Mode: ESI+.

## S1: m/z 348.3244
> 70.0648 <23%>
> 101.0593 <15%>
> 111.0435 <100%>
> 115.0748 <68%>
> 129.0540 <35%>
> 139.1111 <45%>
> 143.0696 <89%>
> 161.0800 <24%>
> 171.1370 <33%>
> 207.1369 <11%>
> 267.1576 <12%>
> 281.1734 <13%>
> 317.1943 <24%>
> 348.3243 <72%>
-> Tentative composition C23H42NO+. This scan alone may not settle the call. Much of the strong signal is not assigned to this ion. Eluted at 9.7 min.

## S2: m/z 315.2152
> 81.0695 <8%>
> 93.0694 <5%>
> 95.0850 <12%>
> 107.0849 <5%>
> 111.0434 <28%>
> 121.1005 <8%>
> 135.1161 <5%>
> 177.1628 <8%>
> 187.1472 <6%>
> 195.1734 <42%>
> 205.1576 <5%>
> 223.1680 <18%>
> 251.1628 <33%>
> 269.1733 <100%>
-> C17H31O5+; most likely C17H30O5 as [M+H]+. No structure assigned. (p = 0.87). Eluted at 9.8 min.
Fragment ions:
- 269.1733 C15H25O4+
- 251.1628 C15H23O3+
- 223.1680 C14H23O2+
- 205.1576 C14H21O+
- 195.1734 C13H23O+
- 187.1472 C14H19+
- 177.1628 C13H21+
- 135.1161 C10H15+
- 121.1005 C9H13+
- 111.0434 C6H7O2+
- 107.0849 C8H11+
- 95.0850 C7H11+
- 93.0694 C7H9+
- 81.0695 C6H9+

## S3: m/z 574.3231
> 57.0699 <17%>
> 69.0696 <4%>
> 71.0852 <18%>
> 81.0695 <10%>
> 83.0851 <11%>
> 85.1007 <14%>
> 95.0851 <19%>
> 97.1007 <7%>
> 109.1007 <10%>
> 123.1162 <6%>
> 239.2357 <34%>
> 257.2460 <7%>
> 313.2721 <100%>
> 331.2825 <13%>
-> A weak lead: SQMG 16:0, C25H48O11S, [M+NH4]+. (p = 0.59). Eluted at 9.7 min.
Fragment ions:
- 331.2825 C19H39O4+
- 313.2721 C19H37O3+
- 257.2460 C16H33O2+
- 239.2357 C16H31O+
- 123.1162 C9H15+
- 109.1007 C8H13+
- 97.1007 C7H13+
- 95.0851 C7H11+
- 85.1007 C6H13+
- 83.0851 C6H11+
- 81.0695 C6H9+
- 71.0852 C5H11+
- 69.0696 C5H9+
- 57.0699 C4H9+

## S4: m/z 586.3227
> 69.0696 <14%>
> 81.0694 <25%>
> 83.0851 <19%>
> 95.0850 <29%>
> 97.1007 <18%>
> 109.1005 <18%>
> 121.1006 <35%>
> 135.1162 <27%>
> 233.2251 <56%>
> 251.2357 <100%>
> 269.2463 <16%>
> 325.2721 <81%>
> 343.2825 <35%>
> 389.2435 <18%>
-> By mass alone: 135.1162 C10H15+, 121.1006 C9H13+, 109.1005 C8H13+, 97.1007 C7H13+, 95.0850 C7H11+, 83.0851 C6H11+, 81.0694 C6H9+, 69.0696 C5H9+. Eluted at 9.6 min.

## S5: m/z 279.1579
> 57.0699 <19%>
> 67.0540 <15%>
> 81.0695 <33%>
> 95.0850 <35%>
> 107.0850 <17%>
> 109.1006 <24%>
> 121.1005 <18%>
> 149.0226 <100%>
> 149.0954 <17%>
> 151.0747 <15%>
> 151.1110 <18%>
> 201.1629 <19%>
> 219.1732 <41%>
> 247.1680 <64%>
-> C16H23O4+; most likely C16H22O4 as [M+H]+. No structure assigned. (p = 1.00). Eluted at 9.7 min.
Possible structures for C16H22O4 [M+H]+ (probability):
- 0.19 Dibutyl phthalate, CCCCOC(=O)c1ccccc1C(=O)OCCCC
- 0.05 Diisobutyl phthalate, CC(C)COC(=O)c1ccccc1C(=O)OCC(C)C
- 0.04 MEHP, CCCCC(CC)COC(=O)c1ccccc1C(=O)O
- 0.72 other
Fragment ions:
- 201.1629 C15H21+
- 151.1110 C10H15O+
- 151.0747 C9H11O2+
- 149.0954 C10H13O+
- 149.0226 C8H5O3+
- 121.1005 C9H13+
- 109.1006 C8H13+
- 107.0850 C8H11+
- 95.0850 C7H11+
- 81.0695 C6H9+
- 67.0540 C5H7+
- 57.0699 C4H9+

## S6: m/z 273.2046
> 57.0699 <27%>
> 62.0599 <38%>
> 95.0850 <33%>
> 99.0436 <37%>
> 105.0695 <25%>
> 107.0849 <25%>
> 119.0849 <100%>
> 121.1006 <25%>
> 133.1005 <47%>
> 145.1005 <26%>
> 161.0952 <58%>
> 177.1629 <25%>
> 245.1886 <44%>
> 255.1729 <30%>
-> C15H29O4+; most likely C15H28O4 as [M+H]+. No structure assigned. (p = 0.71). Eluted at 9.7 min.
Fragment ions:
- 177.1629 C13H21+
- 145.1005 C11H13+
- 133.1005 C10H13+
- 121.1006 C9H13+
- 119.0849 C9H11+
- 107.0849 C8H11+
- 105.0695 C8H9+
- 99.0436 C5H7O2+
- 95.0850 C7H11+
- 57.0699 C4H9+

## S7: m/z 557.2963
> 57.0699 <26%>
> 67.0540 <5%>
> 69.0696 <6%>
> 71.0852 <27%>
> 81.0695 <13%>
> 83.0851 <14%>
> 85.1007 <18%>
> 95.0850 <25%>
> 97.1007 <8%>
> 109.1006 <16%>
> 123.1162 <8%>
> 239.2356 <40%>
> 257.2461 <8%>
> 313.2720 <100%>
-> Probably SQMG 16:0, C25H48O11S, as [M+H]+. (p = 0.73). Eluted at 9.7 min.
Fragment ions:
- 313.2720 C19H37O3+
- 257.2461 C16H33O2+
- 239.2356 C16H31O+
- 123.1162 C9H15+
- 109.1006 C8H13+
- 97.1007 C7H13+
- 95.0850 C7H11+
- 85.1007 C6H13+
- 83.0851 C6H11+
- 81.0695 C6H9+
- 71.0852 C5H11+
- 69.0696 C5H9+
- 67.0540 C5H7+
- 57.0699 C4H9+

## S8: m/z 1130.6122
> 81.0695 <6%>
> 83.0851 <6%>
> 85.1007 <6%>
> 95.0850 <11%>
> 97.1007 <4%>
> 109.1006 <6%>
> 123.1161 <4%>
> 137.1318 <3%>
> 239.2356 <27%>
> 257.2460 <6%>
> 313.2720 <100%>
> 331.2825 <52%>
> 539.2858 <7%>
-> A weak lead: SQMG 16:0, C25H48O11S, [2M+NH4]+. This ion alone may not settle the call. (p = 0.61). Eluted at 9.7 min.
Fragment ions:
- 331.2825 C19H39O4+
- 313.2720 C19H37O3+
- 257.2460 C16H33O2+
- 239.2356 C16H31O+
- 123.1161 C9H15+
- 109.1006 C8H13+
- 97.1007 C7H13+
- 95.0850 C7H11+
- 85.1007 C6H13+
- 83.0851 C6H11+
- 81.0695 C6H9+

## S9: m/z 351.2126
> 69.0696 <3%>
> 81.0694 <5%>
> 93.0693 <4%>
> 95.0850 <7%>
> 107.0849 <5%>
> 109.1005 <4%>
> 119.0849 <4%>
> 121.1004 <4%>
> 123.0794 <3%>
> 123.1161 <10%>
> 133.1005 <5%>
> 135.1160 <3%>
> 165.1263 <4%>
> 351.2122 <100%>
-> C18H32NaO5+; most likely C18H32O5 as [M+Na]+. No structure assigned. (p = 0.80). Eluted at 9.8 min.
Fragment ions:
- 351.2122 precursor
- 165.1263 C11H17O+
- 135.1160 C10H15+
- 133.1005 C10H13+
- 123.1161 C9H15+
- 123.0794 C8H11O+
- 121.1004 C9H13+
- 119.0849 C9H11+
- 109.1005 C8H13+
- 107.0849 C8H11+
- 95.0850 C7H11+
- 93.0693 C7H9+
- 81.0694 C6H9+
- 69.0696 C5H9+

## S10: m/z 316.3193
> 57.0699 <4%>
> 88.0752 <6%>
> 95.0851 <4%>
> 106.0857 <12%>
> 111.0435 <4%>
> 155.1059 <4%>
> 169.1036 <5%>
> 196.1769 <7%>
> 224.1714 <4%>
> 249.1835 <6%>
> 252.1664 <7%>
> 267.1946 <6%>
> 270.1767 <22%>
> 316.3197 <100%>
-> Composition C19H42NO2+; not identified further. Eluted at 9.8 min.

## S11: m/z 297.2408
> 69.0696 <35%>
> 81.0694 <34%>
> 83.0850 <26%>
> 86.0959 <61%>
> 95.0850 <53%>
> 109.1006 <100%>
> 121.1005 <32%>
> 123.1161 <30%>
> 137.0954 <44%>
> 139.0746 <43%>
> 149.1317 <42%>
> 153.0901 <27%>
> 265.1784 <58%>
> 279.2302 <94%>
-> Precursor loses H2O to 279.2302. By mass alone: 153.0901 C9H13O2+, 149.1317 C11H17+, 139.0746 C8H11O2+, 137.0954 C9H13O+, 123.1161 C9H15+, 121.1005 C9H13+, 109.1006 C8H13+, 95.0850 C7H11+, 86.0959 C5H12N+, 83.0850 C6H11+, 81.0694 C6H9+, 69.0696 C5H9+. Eluted at 9.7 min.

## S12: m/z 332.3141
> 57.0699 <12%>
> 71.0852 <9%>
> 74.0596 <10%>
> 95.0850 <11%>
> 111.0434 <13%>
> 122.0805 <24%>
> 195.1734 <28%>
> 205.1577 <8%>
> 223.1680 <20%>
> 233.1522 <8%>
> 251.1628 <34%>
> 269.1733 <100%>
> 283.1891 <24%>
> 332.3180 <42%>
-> Tentative composition C19H42NO3+. The call may need more than this one scan. Much of the strong signal is not assigned to this ion. Eluted at 9.8 min.

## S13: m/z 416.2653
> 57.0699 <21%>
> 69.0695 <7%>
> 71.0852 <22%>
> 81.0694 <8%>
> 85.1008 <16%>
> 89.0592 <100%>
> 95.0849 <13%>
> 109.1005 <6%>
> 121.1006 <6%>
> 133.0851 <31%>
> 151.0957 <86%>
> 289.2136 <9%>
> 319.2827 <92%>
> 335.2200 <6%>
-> [M+NH4]+ of C18H38O7S; a weak lead is 2-[2-(2-dodecoxyethoxy)ethoxy]ethyl hydrogen sulfate, CCCCCCCCCCCCOCCOCCOCCOS(=O)(=O)O or something close to it. (p = 0.51). Eluted at 9.8 min.
Possible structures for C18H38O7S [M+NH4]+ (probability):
- 0.35 2-[2-(2-dodecoxyethoxy)ethoxy]ethyl hydrogen sulfate, CCCCCCCCCCCCOCCOCCOCCOS(=O)(=O)O
- 0.65 other
Fragment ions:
- 319.2827 C18H39O4+
- 151.0957 C6H15O4+
- 133.0851 C6H13O3+
- 121.1006 C9H13+
- 109.1005 C8H13+
- 95.0849 C7H11+
- 89.0592 C4H9O2+
- 85.1008 C6H13+
- 81.0694 C6H9+
- 71.0852 C5H11+
- 69.0695 C5H9+
- 57.0699 C4H9+

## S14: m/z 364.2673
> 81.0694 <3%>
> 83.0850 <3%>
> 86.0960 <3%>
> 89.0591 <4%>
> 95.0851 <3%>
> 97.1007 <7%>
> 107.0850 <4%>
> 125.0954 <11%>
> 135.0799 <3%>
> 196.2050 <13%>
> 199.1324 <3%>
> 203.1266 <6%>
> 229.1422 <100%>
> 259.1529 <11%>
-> C18H38NO6+; most likely C18H34O6 as [M+NH4]+. No structure assigned. Much of the strong signal is not assigned to this ion. Eluted at 9.8 min.

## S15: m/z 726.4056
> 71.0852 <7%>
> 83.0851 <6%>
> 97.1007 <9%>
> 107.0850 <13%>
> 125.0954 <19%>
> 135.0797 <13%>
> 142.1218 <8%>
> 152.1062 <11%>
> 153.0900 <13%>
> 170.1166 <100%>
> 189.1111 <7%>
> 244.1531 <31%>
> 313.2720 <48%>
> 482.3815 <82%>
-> Formula candidates: C34H64NO13S+ (100% of fragment height). Assuming C34H64NO13S+: fragments: 482.3815 C28H52NO5+, 313.2720 C19H37O3+, 244.1531 C12H22NO4+, 189.1111 C9H17O4+, 170.1166 C9H16NO2+, 153.0900 C9H13O2+, 152.1062 C9H14NO+, 135.0797 C9H11O+, 125.0954 C8H13O+, 107.0850 C8H11+, 97.1007 C7H13+, 83.0851 C6H11+, 71.0852 C5H11+. Eluted at 9.9 min.

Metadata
Listed for the study as a whole: environmental samples, Synechococcus
Mass spectrometer: Q Exactive Plus
Preparation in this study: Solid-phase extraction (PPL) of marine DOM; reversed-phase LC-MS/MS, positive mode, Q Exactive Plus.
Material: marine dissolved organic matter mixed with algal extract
Method: positive mode MS2, Q Exactive Plus
Project: DOM Inter-Laboratory-LCMS-2021-Lab030
Tags: DOM, Interlab study
